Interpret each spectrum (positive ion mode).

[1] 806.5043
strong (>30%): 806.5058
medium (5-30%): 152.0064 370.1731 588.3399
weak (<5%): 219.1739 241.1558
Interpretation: Tentatively CC(C)Cc1cc(Cn2c(=O)n(Cc3cc(CC(C)C)c(O)c(C(C)(C)C)c3)c(=O)n(Cc3cc(CC(C)C)c(O)c(C(C)(C)C)c3)c2=O)cc(C(C)(C)C)c1O or a related isomer (C48H69N3O6, [M+Na]+). Class: Benzene and substituted derivatives. (p = 0.51). RT = 852 s.
Chance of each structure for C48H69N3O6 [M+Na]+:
- 30% Irganox 3114, CC(C)(C)c1cc(Cn2c(=O)n(Cc3cc(C(C)(C)C)c(O)c(C(C)(C)C)c3)c(=O)n(Cc3cc(C(C)(C)C)c(O)c(C(C)(C)C)c3)c2=O)cc(C(C)(C)C)c1O
- 3% CC(C)Cc1cc(Cn2c(=O)n(Cc3cc(CC(C)C)c(O)c(C(C)(C)C)c3)c(=O)n(Cc3cc(CC(C)C)c(O)c(C(C)(C)C)c3)c2=O)cc(C(C)(C)C)c1O
- 67% none of these
Peaks:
- 152.0064: C3H3N3NaO3+
- 219.1739: C15H23O+
- 241.1558: C15H22NaO+
- 370.1731: C18H25N3NaO4+
- 806.5058: precursor

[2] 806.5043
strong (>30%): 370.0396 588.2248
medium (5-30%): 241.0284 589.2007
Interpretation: Tentative composition C48H69N3NaO6+. A better scan would help confirm this. RT = 852 s

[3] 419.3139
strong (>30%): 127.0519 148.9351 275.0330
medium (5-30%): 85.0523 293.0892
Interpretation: Tentative composition C26H43O4+. A better scan would help confirm this. Some main peaks are unassigned, so the spectrum may be mixed. RT = 856 s

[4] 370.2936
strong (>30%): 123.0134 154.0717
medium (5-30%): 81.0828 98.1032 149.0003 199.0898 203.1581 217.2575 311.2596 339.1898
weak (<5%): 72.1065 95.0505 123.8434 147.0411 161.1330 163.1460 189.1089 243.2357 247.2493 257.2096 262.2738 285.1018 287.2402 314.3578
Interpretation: Tentative composition C21H40NO4+. A better scan would help confirm this. Some main peaks are unassigned, so the spectrum may be mixed. RT = 856 s

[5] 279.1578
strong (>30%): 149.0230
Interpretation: Tentatively Dibutyl phthalate, CCCCOC(=O)c1ccccc1C(=O)OCCCC or a related isomer (C16H22O4, [M+H]+). Class: Benzene and substituted derivatives. (p = 0.52). RT = 857 s.
Chance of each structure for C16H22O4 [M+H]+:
- 52% Dibutyl phthalate, CCCCOC(=O)c1ccccc1C(=O)OCCCC
- 7% Diisobutyl phthalate, CC(C)COC(=O)c1ccccc1C(=O)OCC(C)C
- 5% MEHP, CCCCC(CC)COC(=O)c1ccccc1C(=O)O
- 36% none of these
Peaks:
- 149.0230: C8H5O3+

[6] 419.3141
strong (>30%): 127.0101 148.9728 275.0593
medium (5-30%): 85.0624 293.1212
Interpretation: Tentative composition C26H43O4+. A better scan would help confirm this. Some main peaks are unassigned, so the spectrum may be mixed. RT = 865 s

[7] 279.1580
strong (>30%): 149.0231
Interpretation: Likely formula C16H22O4 ([M+H]+, ion C16H23O4+). Class: Benzene and substituted derivatives. (p = 0.86). RT = 866 s.
Chance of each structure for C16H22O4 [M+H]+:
- 30% Dibutyl phthalate, CCCCOC(=O)c1ccccc1C(=O)OCCCC
- 7% Octyl hydrogen phthalate, CCCCCCCCOC(=O)c1ccccc1C(=O)O
- 6% Diisobutyl phthalate, CC(C)COC(=O)c1ccccc1C(=O)OCC(C)C
- 57% none of these
Peaks:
- 149.0231: C8H5O3+

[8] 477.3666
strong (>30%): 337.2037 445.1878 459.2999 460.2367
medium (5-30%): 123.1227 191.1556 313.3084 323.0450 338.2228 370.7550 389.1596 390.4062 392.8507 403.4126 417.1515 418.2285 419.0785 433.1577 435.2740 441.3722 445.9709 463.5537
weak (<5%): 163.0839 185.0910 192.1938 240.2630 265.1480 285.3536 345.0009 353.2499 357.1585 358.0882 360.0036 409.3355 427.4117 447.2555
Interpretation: Tentative composition C28H49N2O4+. A better scan would help confirm this. Some main peaks are unassigned, so the spectrum may be mixed. RT = 871 s

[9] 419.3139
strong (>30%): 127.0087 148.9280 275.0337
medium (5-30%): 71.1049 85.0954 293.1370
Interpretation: Ion formula C26H43O4+; adduct and structure open. A better scan would help confirm this. Some main peaks are unassigned, so the spectrum may be mixed. RT = 875 s

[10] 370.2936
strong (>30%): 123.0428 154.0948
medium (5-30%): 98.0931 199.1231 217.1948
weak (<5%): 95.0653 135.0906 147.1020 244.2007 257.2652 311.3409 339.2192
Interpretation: Tentative composition C21H40NO4+. (p = 0.56). RT = 875 s.
Peaks:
- 123.0428: C7H7O2+

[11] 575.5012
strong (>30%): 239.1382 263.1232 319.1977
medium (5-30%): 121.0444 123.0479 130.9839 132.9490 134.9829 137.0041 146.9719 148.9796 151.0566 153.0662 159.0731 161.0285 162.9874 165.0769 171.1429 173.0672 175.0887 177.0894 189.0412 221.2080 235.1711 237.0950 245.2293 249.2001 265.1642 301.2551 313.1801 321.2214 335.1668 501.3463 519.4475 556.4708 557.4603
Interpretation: Ion formula C37H67O4+; adduct and structure open. A better scan would help confirm this. Some main peaks are unassigned, so the spectrum may be mixed. RT = 880 s

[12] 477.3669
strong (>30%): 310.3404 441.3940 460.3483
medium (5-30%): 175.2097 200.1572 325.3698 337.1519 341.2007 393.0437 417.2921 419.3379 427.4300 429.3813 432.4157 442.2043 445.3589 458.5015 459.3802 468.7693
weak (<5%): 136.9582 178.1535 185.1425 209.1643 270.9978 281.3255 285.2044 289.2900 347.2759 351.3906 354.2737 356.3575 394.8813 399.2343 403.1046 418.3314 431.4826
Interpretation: Tentative composition C28H49N2O4+. A better scan would help confirm this. Some main peaks are unassigned, so the spectrum may be mixed. RT = 883 s

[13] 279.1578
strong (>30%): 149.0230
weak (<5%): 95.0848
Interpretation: Likely formula C16H22O4 ([M+H]+, ion C16H23O4+). Class: Benzene and substituted derivatives. (p = 0.78). RT = 889 s.
Chance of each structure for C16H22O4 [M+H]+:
- 27% Dibutyl phthalate, CCCCOC(=O)c1ccccc1C(=O)OCCCC
- 6% Octyl hydrogen phthalate, CCCCCCCCOC(=O)c1ccccc1C(=O)O
- 6% Diisobutyl phthalate, CC(C)COC(=O)c1ccccc1C(=O)OCC(C)C
- 61% none of these
Peaks:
- 149.0230: C8H5O3+

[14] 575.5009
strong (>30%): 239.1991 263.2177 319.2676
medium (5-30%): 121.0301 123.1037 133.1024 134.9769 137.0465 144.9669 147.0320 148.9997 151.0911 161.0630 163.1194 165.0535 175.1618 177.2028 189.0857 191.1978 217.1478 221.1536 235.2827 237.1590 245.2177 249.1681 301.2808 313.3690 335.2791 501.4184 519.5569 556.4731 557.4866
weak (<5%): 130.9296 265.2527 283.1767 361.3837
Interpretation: Ion formula C37H67O4+; adduct and structure open. A better scan would help confirm this. Some main peaks are unassigned, so the spectrum may be mixed. RT = 890 s

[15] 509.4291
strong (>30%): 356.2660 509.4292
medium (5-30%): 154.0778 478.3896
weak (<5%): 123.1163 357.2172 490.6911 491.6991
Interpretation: Formula candidates: C30H57N2O4+, score 0.44. Precursor loses CH5N to 478.3896. RT = 891 s

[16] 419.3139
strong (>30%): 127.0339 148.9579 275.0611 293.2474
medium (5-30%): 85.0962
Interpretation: Likely formula C26H42O4 ([M+H]+, ion C26H43O4+). Some main peaks are unassigned, so the spectrum may be mixed. RT = 893 s

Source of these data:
Sample origin: Homo sapiens
Acquired on: LTQ Velos ETD
This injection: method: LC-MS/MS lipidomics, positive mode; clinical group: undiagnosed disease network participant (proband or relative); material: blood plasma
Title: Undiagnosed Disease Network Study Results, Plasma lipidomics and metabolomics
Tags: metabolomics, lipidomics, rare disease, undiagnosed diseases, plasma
